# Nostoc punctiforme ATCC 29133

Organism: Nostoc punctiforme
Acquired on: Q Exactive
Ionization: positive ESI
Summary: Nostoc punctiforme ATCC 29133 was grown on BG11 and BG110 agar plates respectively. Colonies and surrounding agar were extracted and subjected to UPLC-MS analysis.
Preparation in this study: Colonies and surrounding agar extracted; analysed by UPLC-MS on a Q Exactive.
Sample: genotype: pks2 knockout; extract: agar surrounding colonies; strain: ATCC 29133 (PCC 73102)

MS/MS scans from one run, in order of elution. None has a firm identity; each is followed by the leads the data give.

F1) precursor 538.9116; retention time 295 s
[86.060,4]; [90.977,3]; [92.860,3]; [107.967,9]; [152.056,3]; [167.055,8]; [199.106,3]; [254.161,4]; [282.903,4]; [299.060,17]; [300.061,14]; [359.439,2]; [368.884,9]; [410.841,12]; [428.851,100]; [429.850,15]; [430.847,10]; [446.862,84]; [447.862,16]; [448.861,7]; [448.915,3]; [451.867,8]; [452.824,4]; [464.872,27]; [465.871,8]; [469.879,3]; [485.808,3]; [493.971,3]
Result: Likely inorganic or metal-containing ion. Estimated probability 0.80.

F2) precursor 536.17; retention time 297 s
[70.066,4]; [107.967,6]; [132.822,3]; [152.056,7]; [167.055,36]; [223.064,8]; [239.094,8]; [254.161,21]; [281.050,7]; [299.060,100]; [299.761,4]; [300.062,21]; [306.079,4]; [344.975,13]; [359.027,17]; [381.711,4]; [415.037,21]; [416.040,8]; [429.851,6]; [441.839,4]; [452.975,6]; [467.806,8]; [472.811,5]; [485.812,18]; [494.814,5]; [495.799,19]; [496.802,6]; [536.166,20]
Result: Likely siloxane background ion. Estimated probability 0.95.

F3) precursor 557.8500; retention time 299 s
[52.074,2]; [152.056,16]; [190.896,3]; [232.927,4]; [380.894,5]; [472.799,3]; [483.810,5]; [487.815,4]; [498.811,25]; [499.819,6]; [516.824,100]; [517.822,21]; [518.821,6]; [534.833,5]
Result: Likely inorganic or metal-containing ion. Estimated probability 0.80.

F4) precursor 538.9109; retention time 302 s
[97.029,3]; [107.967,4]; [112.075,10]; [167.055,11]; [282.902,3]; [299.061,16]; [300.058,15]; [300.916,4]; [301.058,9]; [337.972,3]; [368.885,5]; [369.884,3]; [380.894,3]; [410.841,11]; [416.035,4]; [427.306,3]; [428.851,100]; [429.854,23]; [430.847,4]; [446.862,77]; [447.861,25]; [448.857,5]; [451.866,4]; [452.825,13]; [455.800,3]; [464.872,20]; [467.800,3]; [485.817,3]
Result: Likely inorganic or metal-containing ion. Estimated probability 0.80.

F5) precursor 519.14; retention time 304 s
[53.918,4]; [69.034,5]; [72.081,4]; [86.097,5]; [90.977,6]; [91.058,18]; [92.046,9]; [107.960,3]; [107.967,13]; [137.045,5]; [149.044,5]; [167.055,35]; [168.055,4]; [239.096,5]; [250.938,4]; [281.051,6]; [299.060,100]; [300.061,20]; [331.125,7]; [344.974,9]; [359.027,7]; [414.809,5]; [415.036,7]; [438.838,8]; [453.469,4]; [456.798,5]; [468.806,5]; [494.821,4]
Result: Likely siloxane background ion. Estimated probability 0.95.

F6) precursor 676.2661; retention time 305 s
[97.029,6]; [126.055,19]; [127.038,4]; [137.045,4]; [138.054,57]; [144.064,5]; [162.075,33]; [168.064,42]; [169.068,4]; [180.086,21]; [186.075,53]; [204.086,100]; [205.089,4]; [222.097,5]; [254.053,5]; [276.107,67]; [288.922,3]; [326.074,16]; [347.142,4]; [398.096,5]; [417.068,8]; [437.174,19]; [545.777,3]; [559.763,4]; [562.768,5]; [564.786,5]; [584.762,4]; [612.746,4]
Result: Small ions: 97.029 C5H5O2+.

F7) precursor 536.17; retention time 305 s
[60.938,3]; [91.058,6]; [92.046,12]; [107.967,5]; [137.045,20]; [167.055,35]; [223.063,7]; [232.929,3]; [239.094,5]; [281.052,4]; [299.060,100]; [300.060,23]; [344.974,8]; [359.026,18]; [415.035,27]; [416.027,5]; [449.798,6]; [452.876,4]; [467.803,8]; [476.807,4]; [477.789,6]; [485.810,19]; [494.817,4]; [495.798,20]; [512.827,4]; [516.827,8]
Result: Likely siloxane background ion. Estimated probability 0.95.

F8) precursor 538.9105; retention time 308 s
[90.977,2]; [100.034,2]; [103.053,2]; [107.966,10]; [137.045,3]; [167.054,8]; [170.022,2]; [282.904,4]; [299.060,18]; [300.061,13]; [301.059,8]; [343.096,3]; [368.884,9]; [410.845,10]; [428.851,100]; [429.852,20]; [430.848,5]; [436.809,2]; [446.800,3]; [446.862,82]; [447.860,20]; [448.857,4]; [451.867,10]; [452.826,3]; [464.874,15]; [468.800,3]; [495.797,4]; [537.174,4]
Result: Likely inorganic or metal-containing ion. Estimated probability 0.80.

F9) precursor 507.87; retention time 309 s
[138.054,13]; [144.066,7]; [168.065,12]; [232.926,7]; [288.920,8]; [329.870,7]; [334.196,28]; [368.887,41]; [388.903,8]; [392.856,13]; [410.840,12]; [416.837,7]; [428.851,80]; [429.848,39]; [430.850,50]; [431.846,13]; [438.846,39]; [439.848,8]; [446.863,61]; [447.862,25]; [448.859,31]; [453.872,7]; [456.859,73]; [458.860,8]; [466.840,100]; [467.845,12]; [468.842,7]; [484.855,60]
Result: Likely inorganic or metal-containing ion. Estimated probability 0.80.

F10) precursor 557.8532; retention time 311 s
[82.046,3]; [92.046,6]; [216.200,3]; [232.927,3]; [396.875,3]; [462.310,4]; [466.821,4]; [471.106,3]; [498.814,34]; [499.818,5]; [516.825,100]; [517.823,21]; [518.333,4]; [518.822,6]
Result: Likely inorganic or metal-containing ion. Estimated probability 0.80.

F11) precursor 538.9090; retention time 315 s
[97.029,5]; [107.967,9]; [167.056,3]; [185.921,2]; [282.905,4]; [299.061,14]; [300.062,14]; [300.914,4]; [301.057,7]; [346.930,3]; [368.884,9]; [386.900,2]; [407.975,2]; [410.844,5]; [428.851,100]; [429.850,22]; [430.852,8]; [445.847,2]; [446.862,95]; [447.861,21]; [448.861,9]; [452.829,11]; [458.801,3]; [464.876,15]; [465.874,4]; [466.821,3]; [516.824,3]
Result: Likely inorganic or metal-containing ion. Estimated probability 0.80.

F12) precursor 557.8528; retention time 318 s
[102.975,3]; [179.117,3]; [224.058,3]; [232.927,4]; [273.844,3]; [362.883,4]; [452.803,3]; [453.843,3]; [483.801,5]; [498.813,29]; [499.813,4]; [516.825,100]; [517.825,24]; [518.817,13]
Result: Likely inorganic or metal-containing ion. Estimated probability 0.80.

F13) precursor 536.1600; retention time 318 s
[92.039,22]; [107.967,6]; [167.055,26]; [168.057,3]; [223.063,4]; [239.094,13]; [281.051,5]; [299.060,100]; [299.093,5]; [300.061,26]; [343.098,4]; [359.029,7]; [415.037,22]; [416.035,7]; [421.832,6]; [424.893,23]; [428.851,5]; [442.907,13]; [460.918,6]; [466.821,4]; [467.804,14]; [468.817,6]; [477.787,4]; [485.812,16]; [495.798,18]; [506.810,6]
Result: Likely siloxane background ion. This scan alone may not settle the call. Estimated probability 0.93.

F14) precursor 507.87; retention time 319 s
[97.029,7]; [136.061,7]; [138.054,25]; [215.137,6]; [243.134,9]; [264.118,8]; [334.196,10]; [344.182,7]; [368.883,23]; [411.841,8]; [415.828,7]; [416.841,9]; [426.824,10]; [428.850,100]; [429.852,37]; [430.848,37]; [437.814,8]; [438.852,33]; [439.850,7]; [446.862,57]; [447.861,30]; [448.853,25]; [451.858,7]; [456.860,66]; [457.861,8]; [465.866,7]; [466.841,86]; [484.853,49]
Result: Likely inorganic or metal-containing ion. Estimated probability 0.80.

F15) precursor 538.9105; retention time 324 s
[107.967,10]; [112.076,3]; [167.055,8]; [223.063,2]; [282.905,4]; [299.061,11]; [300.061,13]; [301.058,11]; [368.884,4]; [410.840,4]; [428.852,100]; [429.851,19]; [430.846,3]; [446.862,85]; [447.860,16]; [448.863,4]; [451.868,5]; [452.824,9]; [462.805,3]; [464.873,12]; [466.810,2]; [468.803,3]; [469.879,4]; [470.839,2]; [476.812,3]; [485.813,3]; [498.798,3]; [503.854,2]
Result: Likely inorganic or metal-containing ion. Estimated probability 0.80.

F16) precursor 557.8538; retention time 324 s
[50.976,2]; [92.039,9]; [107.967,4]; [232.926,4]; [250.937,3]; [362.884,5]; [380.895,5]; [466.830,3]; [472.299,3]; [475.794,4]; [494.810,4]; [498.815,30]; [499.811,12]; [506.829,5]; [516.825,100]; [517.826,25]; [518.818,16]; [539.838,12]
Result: Likely inorganic or metal-containing ion. Estimated probability 0.80.

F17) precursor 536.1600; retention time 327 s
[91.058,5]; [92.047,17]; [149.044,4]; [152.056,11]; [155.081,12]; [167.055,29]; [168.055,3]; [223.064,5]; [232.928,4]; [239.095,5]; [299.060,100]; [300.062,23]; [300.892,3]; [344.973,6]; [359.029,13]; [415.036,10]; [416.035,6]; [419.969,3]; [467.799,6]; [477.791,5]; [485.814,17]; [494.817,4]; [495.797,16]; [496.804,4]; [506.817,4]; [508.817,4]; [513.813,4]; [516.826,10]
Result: Likely siloxane background ion. Estimated probability 0.95.

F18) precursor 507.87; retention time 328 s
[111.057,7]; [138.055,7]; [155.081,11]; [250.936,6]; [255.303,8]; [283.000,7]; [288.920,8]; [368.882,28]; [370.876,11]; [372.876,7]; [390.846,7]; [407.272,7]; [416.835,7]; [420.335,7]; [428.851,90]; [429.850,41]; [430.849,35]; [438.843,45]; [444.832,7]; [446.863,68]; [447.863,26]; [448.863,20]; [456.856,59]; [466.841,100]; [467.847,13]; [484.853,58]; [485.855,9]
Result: Likely inorganic or metal-containing ion. Estimated probability 0.80.

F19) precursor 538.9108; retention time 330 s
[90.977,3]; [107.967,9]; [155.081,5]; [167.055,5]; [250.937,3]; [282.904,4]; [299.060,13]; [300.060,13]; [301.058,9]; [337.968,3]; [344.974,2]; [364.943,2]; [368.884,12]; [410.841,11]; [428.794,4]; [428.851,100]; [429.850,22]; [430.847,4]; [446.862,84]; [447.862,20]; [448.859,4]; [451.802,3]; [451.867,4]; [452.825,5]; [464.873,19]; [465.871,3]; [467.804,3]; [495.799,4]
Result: Likely inorganic or metal-containing ion. Estimated probability 0.80.
